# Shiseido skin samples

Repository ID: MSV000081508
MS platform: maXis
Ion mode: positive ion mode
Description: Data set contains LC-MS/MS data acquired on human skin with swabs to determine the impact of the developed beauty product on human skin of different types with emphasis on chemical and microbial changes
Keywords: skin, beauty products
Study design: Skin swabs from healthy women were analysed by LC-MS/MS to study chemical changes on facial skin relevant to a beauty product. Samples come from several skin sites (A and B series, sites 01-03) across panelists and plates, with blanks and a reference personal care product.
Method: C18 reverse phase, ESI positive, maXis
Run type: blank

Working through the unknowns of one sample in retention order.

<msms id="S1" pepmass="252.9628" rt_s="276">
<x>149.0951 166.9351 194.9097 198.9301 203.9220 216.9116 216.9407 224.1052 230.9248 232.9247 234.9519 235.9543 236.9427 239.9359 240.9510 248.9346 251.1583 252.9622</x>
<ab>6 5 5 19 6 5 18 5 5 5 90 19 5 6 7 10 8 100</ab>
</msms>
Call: Reads as inorganic or metal-containing ion.

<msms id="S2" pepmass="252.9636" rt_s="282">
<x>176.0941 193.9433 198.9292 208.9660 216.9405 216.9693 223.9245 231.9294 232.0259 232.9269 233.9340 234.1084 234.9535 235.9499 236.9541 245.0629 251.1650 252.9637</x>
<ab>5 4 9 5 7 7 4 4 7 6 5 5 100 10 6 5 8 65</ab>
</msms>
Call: Reads as inorganic or metal-containing ion. This scan alone may not settle the call.

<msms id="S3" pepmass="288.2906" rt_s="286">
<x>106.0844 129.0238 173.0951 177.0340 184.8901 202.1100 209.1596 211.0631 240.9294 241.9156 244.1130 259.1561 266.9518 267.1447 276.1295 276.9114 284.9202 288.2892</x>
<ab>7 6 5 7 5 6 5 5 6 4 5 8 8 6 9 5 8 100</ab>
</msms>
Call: Ion formula probably C17H38NO2+. This scan alone may not settle the call.

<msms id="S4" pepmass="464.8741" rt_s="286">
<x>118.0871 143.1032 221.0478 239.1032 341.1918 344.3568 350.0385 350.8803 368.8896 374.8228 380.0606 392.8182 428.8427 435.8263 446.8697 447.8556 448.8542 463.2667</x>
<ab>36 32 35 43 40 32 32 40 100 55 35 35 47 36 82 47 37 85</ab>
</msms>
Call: Low-mass fragments fit 118.0871 C5H12NO2+.

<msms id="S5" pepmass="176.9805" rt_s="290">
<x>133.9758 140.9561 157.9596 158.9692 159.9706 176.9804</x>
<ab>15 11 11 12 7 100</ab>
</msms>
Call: Reads as inorganic or metal-containing ion. This scan alone may not settle the call.

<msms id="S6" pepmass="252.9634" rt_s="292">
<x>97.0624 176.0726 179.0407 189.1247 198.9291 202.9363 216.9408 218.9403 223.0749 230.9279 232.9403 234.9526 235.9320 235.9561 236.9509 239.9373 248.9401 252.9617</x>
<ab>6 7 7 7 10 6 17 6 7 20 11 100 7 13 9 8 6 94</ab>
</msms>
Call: Reads as inorganic or metal-containing ion.

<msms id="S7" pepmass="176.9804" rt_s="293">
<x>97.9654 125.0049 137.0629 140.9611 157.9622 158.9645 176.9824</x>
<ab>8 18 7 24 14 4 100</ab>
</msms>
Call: Reads as inorganic or metal-containing ion. This scan alone may not settle the call.

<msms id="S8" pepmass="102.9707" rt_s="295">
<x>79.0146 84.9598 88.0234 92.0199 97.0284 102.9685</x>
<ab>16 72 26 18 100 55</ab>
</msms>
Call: Reads as inorganic or metal-containing ion. This scan alone may not settle the call.

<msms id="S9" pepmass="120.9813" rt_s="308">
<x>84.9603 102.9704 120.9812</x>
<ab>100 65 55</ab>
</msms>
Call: Reads as inorganic or metal-containing ion. This scan alone may not settle the call.

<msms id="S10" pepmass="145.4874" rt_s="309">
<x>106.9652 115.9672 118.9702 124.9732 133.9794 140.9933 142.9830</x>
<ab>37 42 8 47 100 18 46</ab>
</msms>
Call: Reads as inorganic or metal-containing ion.

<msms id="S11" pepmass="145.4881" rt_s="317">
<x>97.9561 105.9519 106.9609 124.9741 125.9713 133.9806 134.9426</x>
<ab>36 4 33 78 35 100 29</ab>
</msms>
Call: Reads as inorganic or metal-containing ion. This scan alone may not settle the call.

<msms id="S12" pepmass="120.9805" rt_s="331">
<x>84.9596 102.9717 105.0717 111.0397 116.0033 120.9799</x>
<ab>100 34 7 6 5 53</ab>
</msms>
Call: Reads as inorganic or metal-containing ion. This scan alone may not settle the call.

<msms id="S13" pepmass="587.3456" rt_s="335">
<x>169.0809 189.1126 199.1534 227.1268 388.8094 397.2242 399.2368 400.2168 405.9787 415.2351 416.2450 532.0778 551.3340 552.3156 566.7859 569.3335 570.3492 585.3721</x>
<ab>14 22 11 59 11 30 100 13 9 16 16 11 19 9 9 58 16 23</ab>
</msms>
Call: Ion formula probably C30H51O11+.
Peaks: 189.1126 = C9H17O4+ | 227.1268 = C12H19O4+ | 397.2242 = C21H33O7+ (C9H18O4 lost) | 399.2368 = C21H35O7+ (C9H16O4 lost) | 415.2351 = C21H35O8+ (C9H16O3 lost) | 569.3335 = C30H49O10+ (H2O lost)

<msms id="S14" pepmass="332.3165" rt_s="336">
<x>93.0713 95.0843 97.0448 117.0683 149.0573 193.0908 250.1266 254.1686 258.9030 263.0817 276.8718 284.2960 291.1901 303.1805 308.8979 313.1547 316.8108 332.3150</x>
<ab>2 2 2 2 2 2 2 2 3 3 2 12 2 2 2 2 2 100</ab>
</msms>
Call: Ion formula probably C19H42NO3+.

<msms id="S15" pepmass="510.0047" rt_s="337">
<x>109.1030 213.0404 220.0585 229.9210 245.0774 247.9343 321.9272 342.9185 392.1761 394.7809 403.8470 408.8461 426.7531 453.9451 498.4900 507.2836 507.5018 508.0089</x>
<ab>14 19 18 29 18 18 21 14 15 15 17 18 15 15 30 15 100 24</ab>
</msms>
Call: Losses from the precursor: C4H8 to 453.9451. Low-mass fragments fit 109.1030 C8H13+.

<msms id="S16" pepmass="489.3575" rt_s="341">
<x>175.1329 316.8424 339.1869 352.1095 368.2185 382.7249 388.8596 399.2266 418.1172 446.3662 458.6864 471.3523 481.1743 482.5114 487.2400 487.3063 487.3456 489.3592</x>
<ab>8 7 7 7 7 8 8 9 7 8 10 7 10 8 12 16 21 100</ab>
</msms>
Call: Ion formula probably C30H49O5+.

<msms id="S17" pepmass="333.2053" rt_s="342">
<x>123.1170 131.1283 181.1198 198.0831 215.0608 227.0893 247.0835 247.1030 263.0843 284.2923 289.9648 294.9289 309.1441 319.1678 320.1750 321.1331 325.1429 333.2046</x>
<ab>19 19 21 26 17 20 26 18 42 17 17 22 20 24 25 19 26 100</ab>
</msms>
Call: Ion formula probably C18H30NaO4+. This ion alone may not settle the call. Some main peaks are unassigned, so the spectrum may be mixed.

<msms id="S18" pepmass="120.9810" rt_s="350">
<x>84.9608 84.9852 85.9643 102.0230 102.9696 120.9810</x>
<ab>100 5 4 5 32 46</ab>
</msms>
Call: Reads as inorganic or metal-containing ion. This scan alone may not settle the call.

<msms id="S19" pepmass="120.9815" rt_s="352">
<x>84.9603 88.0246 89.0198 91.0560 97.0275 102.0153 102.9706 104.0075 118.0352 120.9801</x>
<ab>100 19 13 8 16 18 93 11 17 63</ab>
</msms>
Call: Reads as inorganic or metal-containing ion. This scan alone may not settle the call.

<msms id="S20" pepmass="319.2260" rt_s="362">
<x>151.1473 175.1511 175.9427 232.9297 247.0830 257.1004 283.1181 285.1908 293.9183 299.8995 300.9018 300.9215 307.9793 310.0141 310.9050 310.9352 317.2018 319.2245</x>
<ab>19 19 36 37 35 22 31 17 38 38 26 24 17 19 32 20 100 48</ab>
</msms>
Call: Ion formula probably C20H31O3+. This scan alone may not settle the call. Some main peaks are unassigned, so the spectrum may be mixed.

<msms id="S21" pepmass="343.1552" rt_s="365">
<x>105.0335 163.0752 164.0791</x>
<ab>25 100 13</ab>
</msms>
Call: [M+H]+ of C20H22O5; best candidate, uncertain: Di(propylene glycol) dibenzoate, CC(COCC(C)OC(=O)c1ccccc1)OC(=O)c1ccccc1.
Peaks: 105.0335 = C7H5O+ | 163.0752 = C10H11O2+ (C10H12O3 lost)
Ranked candidates for C20H22O5 [M+H]+: Di(propylene glycol) dibenzoate, CC(COCC(C)OC(=O)c1ccccc1)OC(=O)c1ccccc1, p=61% | 2-(2-benzoyloxypropoxy)propyl benzoate, CC(COC(=O)c1ccccc1)OCC(C)OC(=O)c1ccccc1, p=11% | 3-(3-benzoyloxypropoxy)propyl benzoate, O=C(OCCCOCCCOC(=O)c1ccccc1)c1ccccc1, p=10% | 2-(1-benzoyloxypropan-2-yloxy)propyl benzoate, CC(COC(=O)c1ccccc1)OC(C)COC(=O)c1ccccc1, p=9% | other, p=9%

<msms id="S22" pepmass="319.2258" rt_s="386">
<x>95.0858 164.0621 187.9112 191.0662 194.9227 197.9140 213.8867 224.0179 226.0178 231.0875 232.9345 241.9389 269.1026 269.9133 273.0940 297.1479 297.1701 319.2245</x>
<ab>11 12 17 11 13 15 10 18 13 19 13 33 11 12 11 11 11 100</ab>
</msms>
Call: Ion formula probably C18H32NaO3+. This ion alone may not settle the call. Some main peaks are unassigned, so the spectrum may be mixed.

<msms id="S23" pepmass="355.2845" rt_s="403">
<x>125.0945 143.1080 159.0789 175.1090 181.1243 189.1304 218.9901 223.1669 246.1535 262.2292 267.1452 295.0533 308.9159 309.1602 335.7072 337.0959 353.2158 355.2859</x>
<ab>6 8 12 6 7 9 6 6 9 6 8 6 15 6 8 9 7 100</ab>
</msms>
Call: Ion formula probably C21H39O4+. This scan alone may not settle the call.

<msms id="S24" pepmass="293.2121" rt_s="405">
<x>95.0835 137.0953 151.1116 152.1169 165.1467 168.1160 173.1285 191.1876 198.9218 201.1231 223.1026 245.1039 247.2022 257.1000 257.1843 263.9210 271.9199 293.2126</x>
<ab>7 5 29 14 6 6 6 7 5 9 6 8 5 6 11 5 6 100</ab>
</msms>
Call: Ion formula probably C18H29O3+.

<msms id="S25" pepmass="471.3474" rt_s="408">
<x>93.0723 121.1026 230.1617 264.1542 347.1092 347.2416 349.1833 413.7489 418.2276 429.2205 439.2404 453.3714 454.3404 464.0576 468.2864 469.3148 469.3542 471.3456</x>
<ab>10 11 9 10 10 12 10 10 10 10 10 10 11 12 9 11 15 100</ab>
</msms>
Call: Ion formula probably C30H47O4+. This scan alone may not settle the call.
